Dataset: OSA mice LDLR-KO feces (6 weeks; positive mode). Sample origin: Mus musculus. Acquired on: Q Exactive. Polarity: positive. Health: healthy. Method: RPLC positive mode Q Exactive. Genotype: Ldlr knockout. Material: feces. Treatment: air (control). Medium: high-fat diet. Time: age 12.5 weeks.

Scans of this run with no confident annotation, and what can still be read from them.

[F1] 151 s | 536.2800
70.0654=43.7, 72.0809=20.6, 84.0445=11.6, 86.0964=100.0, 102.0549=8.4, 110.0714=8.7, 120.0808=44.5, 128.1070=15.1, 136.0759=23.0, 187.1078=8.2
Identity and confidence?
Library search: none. No confident formula. Low-mass fragments fit 120.0808 C8H10N+, 102.0549 C4H8NO2+, 86.0964 C5H12N+, 84.0445 C4H6NO+, 72.0809 C4H10N+, 70.0654 C4H8N+.

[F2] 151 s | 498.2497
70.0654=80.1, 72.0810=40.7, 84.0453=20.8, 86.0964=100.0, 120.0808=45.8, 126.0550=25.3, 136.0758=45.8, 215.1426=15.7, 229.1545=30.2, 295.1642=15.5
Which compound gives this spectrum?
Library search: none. No confident formula. Low-mass fragments fit 120.0808 C8H10N+, 86.0964 C5H12N+, 84.0453 C4H6NO+, 72.0810 C4H10N+, 70.0654 C4H8N+.

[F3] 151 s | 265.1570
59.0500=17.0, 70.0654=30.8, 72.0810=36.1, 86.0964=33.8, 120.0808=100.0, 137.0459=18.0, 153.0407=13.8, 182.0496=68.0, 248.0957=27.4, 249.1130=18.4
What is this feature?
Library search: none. No confident formula. Low-mass fragments fit 86.0964 C5H12N+, 72.0810 C4H10N+, 70.0654 C4H8N+, 59.0500 C3H7O+.

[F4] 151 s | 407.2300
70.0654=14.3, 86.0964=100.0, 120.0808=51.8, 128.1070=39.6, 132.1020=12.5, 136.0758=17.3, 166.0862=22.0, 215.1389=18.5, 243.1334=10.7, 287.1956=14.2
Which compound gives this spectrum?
Tentatively Leu-Gln-Phe, CC(C)CC(N)C(=O)NC(CCC(N)=O)C(=O)NC(Cc1ccccc1)C(=O)O or a related isomer (C20H30N4O5, [M+H]+). This scan alone may not settle the call. (p = 0.50).
Ranked candidates for C20H30N4O5 [M+H]+: 29% Ile-Gln-Phe, CCC(C)C(N)C(=O)NC(CCC(N)=O)C(=O)NC(Cc1ccccc1)C(=O)O; 9% Leu-Gln-Phe, CC(C)CC(N)C(=O)NC(CCC(N)=O)C(=O)NC(Cc1ccccc1)C(=O)O; 62% other

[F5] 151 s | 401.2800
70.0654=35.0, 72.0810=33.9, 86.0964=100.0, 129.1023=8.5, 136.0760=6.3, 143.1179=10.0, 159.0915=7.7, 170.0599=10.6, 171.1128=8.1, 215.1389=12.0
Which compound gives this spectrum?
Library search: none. Ranked ion formulas (unconfirmed): C24H37N2O3+ 0.42. Low-mass fragments fit 159.0915 C10H11N2+, 86.0964 C5H12N+, 72.0810 C4H10N+, 70.0654 C4H8N+.

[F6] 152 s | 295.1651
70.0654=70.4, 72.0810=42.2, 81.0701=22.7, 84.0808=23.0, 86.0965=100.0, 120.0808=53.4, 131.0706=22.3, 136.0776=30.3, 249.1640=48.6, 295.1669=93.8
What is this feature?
Main product ions: 120.0808 C8H10N+, 86.0965 C5H12N+, 84.0808 C5H10N+, 81.0701 C6H9+, 72.0810 C4H10N+, 70.0654 C4H8N+. Ion formula probably C15H23N2O4+. (p = 0.69)

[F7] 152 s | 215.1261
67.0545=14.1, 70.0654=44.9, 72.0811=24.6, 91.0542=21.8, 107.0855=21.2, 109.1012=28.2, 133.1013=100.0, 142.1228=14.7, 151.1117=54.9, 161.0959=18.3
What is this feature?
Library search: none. No confident formula. Low-mass fragments fit 109.1012 C8H13+, 107.0855 C8H11+, 72.0811 C4H10N+, 70.0654 C4H8N+.

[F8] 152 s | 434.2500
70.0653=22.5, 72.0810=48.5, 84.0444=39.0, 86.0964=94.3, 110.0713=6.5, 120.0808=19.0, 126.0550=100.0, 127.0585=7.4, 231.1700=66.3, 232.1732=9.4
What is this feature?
Assigned ions: 231.1700 C11H23N2O3+, 126.0550 C6H8NO2+, 86.0964 C5H12N+, 72.0810 C4H10N+. Ion C19H36N3O8+, likely [M+H]+ of C19H35N3O8; structure open. (p = 0.88)

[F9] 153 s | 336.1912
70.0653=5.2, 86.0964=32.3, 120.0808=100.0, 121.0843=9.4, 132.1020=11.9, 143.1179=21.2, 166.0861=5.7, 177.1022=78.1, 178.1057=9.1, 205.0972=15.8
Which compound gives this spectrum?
Peaks explained: 205.0972 C11H13N2O2+, 177.1022 C10H13N2O+, 143.1179 C7H15N2O+, 132.1020 C6H14NO2+, 120.0808 C8H10N+, 86.0964 C5H12N+. Tentatively Gly-Leu-Phe, CC(C)CC(NC(=O)CN)C(=O)NC(Cc1ccccc1)C(=O)O or a related isomer (C17H25N3O4, [M+H]+). Likely class: Carboxylic acids and derivatives. (p = 0.52).
Ranked candidates for C17H25N3O4 [M+H]+: 29% Gly-Leu-Phe, CC(C)CC(NC(=O)CN)C(=O)NC(Cc1ccccc1)C(=O)O; 5% Gly-Phe-Leu, CC(C)CC(NC(=O)C(Cc1ccccc1)NC(=O)CN)C(=O)O; 5% Gly-Phe-Ile, CCC(C)C(NC(=O)C(Cc1ccccc1)NC(=O)CN)C(=O)O; 5% Gly-Ile-Phe, CCC(C)C(NC(=O)CN)C(=O)NC(Cc1ccccc1)C(=O)O; 56% other

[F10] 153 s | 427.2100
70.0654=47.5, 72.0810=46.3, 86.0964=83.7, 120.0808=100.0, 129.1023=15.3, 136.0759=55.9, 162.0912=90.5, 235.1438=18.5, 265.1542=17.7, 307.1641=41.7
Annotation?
Main product ions: 162.0912 C10H12NO+, 136.0759 C8H10NO+, 120.0808 C8H10N+, 86.0964 C5H12N+, 72.0810 C4H10N+, 70.0654 C4H8N+. Ion formula probably C20H31N2O8+. (p = 0.51)

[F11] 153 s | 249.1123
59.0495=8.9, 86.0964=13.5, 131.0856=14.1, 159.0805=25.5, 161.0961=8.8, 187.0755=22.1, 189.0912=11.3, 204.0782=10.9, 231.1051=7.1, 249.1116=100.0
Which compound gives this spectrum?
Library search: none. No confident formula. Losses from the precursor: C2H4O2 to 189.0912. Low-mass fragments fit 131.0856 C10H11+, 86.0964 C5H12N+, 59.0495 C3H7O+.

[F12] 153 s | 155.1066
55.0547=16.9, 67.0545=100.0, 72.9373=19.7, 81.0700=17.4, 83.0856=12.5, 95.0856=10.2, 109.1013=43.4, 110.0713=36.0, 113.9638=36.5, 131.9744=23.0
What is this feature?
Main product ions: 109.1013 C8H13+, 81.0700 C6H9+, 67.0545 C5H7+. Ion C9H15O2+, likely [M+H]+ of C9H14O2; structure open. (p = 0.90)

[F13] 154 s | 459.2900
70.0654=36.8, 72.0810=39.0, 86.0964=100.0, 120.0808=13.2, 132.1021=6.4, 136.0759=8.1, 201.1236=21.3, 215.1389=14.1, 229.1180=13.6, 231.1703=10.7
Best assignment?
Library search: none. No confident formula. Low-mass fragments fit 120.0808 C8H10N+, 86.0964 C5H12N+, 72.0810 C4H10N+, 70.0654 C4H8N+.

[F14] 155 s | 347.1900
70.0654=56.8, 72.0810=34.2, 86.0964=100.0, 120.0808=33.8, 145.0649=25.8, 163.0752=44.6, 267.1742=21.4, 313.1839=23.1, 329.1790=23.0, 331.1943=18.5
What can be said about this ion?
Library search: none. No confident formula. Losses from the precursor: H2O to 329.1790. Low-mass fragments fit 120.0808 C8H10N+, 86.0964 C5H12N+, 72.0810 C4H10N+, 70.0654 C4H8N+.

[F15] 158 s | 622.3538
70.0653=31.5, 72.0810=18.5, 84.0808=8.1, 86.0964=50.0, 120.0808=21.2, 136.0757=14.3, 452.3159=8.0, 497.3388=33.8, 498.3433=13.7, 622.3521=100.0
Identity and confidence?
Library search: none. No confident formula. Low-mass fragments fit 120.0808 C8H10N+, 86.0964 C5H12N+, 84.0808 C5H10N+, 72.0810 C4H10N+, 70.0653 C4H8N+.

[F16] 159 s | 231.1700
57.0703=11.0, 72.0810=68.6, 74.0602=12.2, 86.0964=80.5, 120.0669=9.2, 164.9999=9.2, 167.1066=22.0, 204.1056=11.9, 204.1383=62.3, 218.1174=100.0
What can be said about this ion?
Ion C11H23N2O3+, likely [M+H]+ of C11H22N2O3; structure open. Likely class: Carboxylic acids and derivatives. (p = 0.98)

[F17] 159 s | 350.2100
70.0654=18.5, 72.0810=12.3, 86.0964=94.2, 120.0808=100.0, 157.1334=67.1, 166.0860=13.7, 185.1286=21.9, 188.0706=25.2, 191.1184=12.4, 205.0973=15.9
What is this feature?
Assigned ions: 188.0706 C11H10NO2+, 157.1334 C8H17N2O+, 120.0808 C8H10N+, 86.0964 C5H12N+. Tentatively Ala-Leu-Phe, CC(C)CC(NC(=O)C(C)N)C(=O)NC(Cc1ccccc1)C(=O)O or a related isomer (C18H27N3O4, [M+H]+). Likely class: Polypeptides. (p = 0.52).
Ranked candidates for C18H27N3O4 [M+H]+: 40% Ala-Leu-Phe, CC(C)CC(NC(=O)C(C)N)C(=O)NC(Cc1ccccc1)C(=O)O; 4% Ala-Ile-Phe, CCC(C)C(NC(=O)C(C)N)C(=O)NC(Cc1ccccc1)C(=O)O; 3% Ala-Phe-Leu, CC(C)CC(NC(=O)C(Cc1ccccc1)NC(=O)C(C)N)C(=O)O; 53% other

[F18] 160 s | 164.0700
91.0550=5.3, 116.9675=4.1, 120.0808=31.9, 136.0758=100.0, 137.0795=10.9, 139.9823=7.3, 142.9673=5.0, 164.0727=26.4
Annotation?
Peaks explained: 136.0758 C8H10NO+, 120.0808 C8H10N+, 91.0550 C7H7+. Tentatively Tyrosine, NC(Cc1ccc(O)cc1)C(=O)O or a related isomer (C9H11NO3, [M+H-H2O]+). (p = 0.58).
Ranked candidates for C9H11NO3 [M+H-H2O]+: 7% Tyrosine, NC(Cc1ccc(O)cc1)C(=O)O; 3% 3-Hydroxyphenylalanine, NC(Cc1cccc(O)c1)C(=O)O; 90% other

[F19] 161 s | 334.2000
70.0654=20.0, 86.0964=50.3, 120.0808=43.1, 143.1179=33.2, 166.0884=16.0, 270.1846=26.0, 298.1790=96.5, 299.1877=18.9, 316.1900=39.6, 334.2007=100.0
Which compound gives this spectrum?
Ion formula probably C19H28NO4+. This scan alone may not settle the call. (p = 0.76)

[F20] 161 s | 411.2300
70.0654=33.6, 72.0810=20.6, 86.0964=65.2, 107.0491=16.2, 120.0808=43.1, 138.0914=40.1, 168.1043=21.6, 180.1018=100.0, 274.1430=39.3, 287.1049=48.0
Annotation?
Ion C24H31N2O4+, likely [M+H]+ of C24H30N2O4; structure open. This scan alone may not settle the call. (p = 0.80)

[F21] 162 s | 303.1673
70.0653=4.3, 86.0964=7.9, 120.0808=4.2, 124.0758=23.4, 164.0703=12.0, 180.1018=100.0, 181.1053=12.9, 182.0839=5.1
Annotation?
Fragments: 180.1018 C10H14NO2+, 124.0758 C7H10NO+. Ion formula probably C17H23N2O3+. (p = 0.53)

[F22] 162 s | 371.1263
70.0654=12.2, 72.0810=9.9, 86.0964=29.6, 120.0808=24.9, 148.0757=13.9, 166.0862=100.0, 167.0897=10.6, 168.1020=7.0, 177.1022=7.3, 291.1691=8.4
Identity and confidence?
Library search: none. Ranked ion formulas (unconfirmed): C16H23N2O6S+ 0.16. Low-mass fragments fit 120.0808 C8H10N+, 86.0964 C5H12N+, 72.0810 C4H10N+, 70.0654 C4H8N+.

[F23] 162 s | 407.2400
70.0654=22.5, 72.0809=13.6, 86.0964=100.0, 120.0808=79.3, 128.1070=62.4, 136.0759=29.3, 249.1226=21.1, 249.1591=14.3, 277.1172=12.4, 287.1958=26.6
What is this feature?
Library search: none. No confident formula. Low-mass fragments fit 120.0808 C8H10N+, 86.0964 C5H12N+, 72.0809 C4H10N+, 70.0654 C4H8N+.

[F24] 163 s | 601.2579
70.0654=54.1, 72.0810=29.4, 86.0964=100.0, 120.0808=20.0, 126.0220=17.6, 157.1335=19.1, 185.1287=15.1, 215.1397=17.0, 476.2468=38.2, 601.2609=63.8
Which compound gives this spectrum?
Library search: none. Ranked ion formulas (unconfirmed): C31H41N2O8S+ 0.10. Low-mass fragments fit 120.0808 C8H10N+, 86.0964 C5H12N+, 72.0810 C4H10N+, 70.0654 C4H8N+.

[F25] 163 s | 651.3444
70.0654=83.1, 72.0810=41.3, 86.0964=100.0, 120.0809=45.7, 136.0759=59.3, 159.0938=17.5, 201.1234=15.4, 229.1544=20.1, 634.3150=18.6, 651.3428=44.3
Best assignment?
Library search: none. Ranked ion formulas (unconfirmed): C40H47N2O6+ 0.21; C30H56N2O9PS+ 0.19. Losses from the precursor: NH3 to 634.3150. Low-mass fragments fit 120.0809 C8H10N+, 86.0964 C5H12N+, 72.0810 C4H10N+, 70.0654 C4H8N+.

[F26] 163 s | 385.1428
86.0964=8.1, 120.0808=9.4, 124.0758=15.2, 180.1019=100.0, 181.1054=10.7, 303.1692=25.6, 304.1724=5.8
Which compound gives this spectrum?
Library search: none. Ranked ion formulas (unconfirmed): C17H25N2O6S+ 0.22. Low-mass fragments fit 120.0808 C8H10N+, 86.0964 C5H12N+.

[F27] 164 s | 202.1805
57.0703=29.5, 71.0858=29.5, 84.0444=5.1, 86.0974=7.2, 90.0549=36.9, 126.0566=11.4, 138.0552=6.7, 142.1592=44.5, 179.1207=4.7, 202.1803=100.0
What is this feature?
Peaks explained: 142.1592 C9H20N+, 90.0549 C3H8NO2+, 86.0974 C5H12N+, 84.0444 C4H6NO+, 71.0858 C5H11+, 57.0703 C4H9+. Ion C11H24NO2+, likely [M+H]+ of C11H23NO2; structure open. Likely class: Carboxylic acids and derivatives. (p = 0.86)

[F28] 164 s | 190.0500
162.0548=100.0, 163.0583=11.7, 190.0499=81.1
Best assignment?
Likely Kynurenic acid, O=C(O)c1cc(=O)c2ccccc2[nH]1 (C10H7NO3, [M+H]+). (p = 0.79).
Ranked candidates for C10H7NO3 [M+H]+: 79% Kynurenic acid, O=C(O)c1cc(=O)c2ccccc2[nH]1; 5% 8-hydroxy-2-quinolinecarboxylic acid, O=C(O)c1ccc2cccc(O)c2n1; 16% other

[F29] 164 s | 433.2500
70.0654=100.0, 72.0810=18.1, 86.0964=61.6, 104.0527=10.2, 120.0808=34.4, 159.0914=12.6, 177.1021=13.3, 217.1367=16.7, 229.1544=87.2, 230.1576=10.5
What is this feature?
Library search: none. Ranked ion formulas (unconfirmed): C24H37N2O3S+ 0.11. Low-mass fragments fit 159.0914 C10H11N2+, 120.0808 C8H10N+, 86.0964 C5H12N+, 72.0810 C4H10N+, 70.0654 C4H8N+.

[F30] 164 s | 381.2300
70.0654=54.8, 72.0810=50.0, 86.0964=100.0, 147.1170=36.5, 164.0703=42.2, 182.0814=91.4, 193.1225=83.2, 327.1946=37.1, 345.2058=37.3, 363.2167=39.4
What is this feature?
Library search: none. No confident formula. Low-mass fragments fit 147.1170 C11H15+, 86.0964 C5H12N+, 72.0810 C4H10N+, 70.0654 C4H8N+.
